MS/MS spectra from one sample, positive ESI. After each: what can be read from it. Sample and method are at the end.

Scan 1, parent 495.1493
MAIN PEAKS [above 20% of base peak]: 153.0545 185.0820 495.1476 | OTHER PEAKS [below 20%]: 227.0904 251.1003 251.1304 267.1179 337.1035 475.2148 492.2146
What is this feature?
Fragments with one fitting formula: 153.0545 C8H9O3+. tR 2.1 min.

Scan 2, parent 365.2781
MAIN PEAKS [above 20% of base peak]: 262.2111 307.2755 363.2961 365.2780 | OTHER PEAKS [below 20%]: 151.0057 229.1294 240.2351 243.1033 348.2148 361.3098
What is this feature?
[M+Na]+ of C19H38N2O3; a weak lead is Lauramidopropyl betaine, CCCCCCCCCCCC(=O)NCCC[N+](C)(C)CC(=O)[O-] or something close to it. tR 4.5 min.

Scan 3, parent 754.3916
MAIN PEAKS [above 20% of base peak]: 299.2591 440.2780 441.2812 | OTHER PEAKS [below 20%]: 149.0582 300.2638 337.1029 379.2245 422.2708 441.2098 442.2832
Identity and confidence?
Candidate ion formulas, none certain: C40H56N3O11+, score 0.09. tR 5.3 min.

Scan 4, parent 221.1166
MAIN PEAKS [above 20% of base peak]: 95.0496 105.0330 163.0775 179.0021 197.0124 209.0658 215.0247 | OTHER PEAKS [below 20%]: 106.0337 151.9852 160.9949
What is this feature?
Ion C13H17O3+, likely [M+H]+ of C13H16O3; structure open. Some main peaks are unassigned, so the spectrum may be mixed. tR 6.0 min.

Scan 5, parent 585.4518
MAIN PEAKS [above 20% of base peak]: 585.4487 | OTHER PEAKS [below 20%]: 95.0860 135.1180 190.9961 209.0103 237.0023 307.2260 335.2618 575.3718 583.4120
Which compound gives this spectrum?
Best ion formula, uncertain: C37H61O5+. tR 7.8 min.

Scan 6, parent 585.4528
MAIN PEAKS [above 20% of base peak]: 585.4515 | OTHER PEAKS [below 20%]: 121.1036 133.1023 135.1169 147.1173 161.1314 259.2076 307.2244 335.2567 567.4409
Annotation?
Ion formula C37H61O5+; adduct and structure open. A better scan would help confirm this. tR 8.3 min.

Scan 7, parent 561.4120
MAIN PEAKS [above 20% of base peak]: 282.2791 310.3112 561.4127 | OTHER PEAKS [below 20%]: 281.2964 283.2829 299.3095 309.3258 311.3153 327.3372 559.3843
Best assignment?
Candidate ion formulas, none certain: C29H57N2O8+, score 0.15. tR 9.0 min.

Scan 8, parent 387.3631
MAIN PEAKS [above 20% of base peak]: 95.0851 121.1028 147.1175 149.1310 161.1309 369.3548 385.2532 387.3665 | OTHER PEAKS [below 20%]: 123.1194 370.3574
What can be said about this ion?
Ion formula C27H47O+; adduct and structure open. tR 9.6 min.

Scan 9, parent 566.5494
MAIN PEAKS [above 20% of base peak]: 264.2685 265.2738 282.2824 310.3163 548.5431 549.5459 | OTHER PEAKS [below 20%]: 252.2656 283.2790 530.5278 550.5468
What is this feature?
Ion formula C36H72NO3+; adduct and structure open. A better scan would help confirm this. tR 10.6 min.

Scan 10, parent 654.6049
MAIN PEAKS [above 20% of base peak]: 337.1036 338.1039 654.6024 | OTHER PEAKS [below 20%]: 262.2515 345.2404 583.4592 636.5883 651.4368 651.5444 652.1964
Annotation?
Best ion formula, uncertain: C40H80NO5+. A better scan would help confirm this. tR 10.8 min.

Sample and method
Species: Homo sapiens
MS platform: maXis
Material: feces
Dataset: Danone fermentation study
MassIVE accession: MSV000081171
